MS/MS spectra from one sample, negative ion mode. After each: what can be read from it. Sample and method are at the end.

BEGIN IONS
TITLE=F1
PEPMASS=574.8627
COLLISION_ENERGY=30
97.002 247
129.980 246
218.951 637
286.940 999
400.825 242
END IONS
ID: Reads as inorganic or metal-containing ion. Estimated probability 0.65. Eluted at 0.9 min.

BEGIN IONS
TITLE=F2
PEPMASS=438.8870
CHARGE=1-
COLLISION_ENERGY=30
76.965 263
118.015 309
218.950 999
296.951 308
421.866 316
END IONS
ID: Reads as inorganic or metal-containing ion. Estimated probability 0.65. Eluted at 0.9 min.

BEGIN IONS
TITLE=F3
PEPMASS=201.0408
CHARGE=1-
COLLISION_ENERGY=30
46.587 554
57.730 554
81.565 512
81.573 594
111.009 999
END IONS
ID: Ion formula C8H9O6-; adduct and structure open. A better scan would help confirm this. Some main peaks are unassigned, so the spectrum may be mixed. Eluted at 0.9 min.

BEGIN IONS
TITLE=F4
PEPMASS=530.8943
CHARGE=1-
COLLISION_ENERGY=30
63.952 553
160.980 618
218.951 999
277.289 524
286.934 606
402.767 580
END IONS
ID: Reads as inorganic or metal-containing ion. Estimated probability 0.65. Eluted at 0.9 min.

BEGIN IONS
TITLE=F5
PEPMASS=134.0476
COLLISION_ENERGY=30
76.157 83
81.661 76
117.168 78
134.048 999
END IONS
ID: Ion formula C5H4N5-; adduct and structure open. A better scan would help confirm this. Eluted at 0.9 min.

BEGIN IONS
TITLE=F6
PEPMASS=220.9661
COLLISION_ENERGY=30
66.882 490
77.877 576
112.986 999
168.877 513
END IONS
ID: Reads as inorganic or metal-containing ion. Estimated probability 0.65. Eluted at 1.0 min.

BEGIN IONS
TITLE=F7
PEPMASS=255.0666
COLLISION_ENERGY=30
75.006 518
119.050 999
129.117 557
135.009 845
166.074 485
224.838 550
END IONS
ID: Ion formula C15H11O4-; adduct and structure open. Eluted at 1.0 min.

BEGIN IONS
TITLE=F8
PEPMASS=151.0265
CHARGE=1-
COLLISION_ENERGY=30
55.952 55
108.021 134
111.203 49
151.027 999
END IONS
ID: Ion formula C5H3N4O2-; adduct and structure open. Possibly formed in the source. Estimated probability 0.98. Eluted at 1.1 min.

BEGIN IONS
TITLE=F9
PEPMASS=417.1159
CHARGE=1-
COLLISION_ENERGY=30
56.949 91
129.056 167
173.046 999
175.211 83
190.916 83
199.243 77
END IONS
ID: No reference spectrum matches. Formula candidates: C16H21N2O11- 0.40. Eluted at 1.1 min.

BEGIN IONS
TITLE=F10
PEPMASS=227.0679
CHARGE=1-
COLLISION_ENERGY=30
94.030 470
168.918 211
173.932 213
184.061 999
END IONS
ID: [M-H]- of C9H12N2O5; probably deoxyuridine, O=c1ccn(C2CC(O)C(CO)O2)c(=O)[nH]1 or a near isomer. Estimated probability 0.80. Eluted at 1.1 min.
Possible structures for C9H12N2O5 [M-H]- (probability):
0.48 deoxyuridine, O=c1ccn(C2CC(O)C(CO)O2)c(=O)[nH]1
0.11 O=c1ccn(C2COC(CO)C2O)c(=O)[nH]1
0.41 other

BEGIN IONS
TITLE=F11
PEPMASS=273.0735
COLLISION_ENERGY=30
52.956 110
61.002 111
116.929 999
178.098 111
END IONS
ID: Ion formula C10H13N2O7-; adduct and structure open. Another ion of the same compound would help confirm this. Some main peaks are unassigned, so the spectrum may be mixed. Eluted at 1.1 min.

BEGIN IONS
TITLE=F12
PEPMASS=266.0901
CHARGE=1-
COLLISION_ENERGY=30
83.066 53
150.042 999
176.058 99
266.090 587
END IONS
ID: [M-H]- of C10H13N5O4; a weak lead is 2'-Deoxyguanosine, N=c1nc(O)c2ncn(C3CC(O)C(CO)O3)c2[nH]1 or something close to it. Estimated probability 0.63. Eluted at 1.1 min.
Possible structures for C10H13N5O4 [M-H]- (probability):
0.41 2'-Deoxyguanosine, N=c1nc(O)c2ncn(C3CC(O)C(CO)O3)c2[nH]1
0.13 Nc1nc(=O)c2ncn(C3OC(CO)CC3O)c2[nH]1
0.06 5-[6-(hydroxyamino)purin-9-yl]-2-(hydroxymethyl)oxolan-3-ol, OCC1OC(n2cnc3c(NO)ncnc32)CC1O
0.05 Oxetanocin G, N=c1nc(O)c2ncn(C3OC(CO)C3CO)c2[nH]1
0.04 Nc1nc(=O)[nH]c2c1ncn2C1CC(O)C(CO)O1
0.31 other

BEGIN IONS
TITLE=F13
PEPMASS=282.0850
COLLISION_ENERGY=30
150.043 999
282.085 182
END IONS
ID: Tentatively Guanosine, Nc1nc2c(ncn2C2OC(CO)C(O)C2O)c(=O)[nH]1 (C10H13N5O5, [M-H]-). Likely class: Purine nucleosides. Estimated probability 0.65. Eluted at 1.1 min.
Possible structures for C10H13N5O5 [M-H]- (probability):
0.65 Guanosine, Nc1nc2c(ncn2C2OC(CO)C(O)C2O)c(=O)[nH]1
0.06 Crotonoside, Nc1nc(O)nc2c1ncn2C1OC(CO)C(O)C1O
0.29 other

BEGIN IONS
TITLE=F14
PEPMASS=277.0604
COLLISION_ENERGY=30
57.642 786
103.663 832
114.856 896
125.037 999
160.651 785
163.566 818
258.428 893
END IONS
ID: Ion formula C10H14ClN2O5-; adduct and structure open. Another ion of the same compound would help confirm this. Eluted at 1.1 min.

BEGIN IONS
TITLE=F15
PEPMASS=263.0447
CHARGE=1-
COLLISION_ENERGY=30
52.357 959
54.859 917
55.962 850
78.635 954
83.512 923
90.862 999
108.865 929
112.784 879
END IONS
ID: Best ion formula, uncertain: C9H12ClN2O5-. Some main peaks are unassigned, so the spectrum may be mixed. Eluted at 1.1 min.

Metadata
Instrument: Thermo Orbitrap Exploris 120
Preparation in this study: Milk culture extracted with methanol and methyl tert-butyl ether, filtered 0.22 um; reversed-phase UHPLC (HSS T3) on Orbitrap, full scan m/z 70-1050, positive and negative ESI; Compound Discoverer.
This injection: strain: isolate CR2; treatment: thermophilic isolate inoculated, 55 C for 48 hours; method: negative ion mode; group: thermophile; material: sterilized milk culture
Data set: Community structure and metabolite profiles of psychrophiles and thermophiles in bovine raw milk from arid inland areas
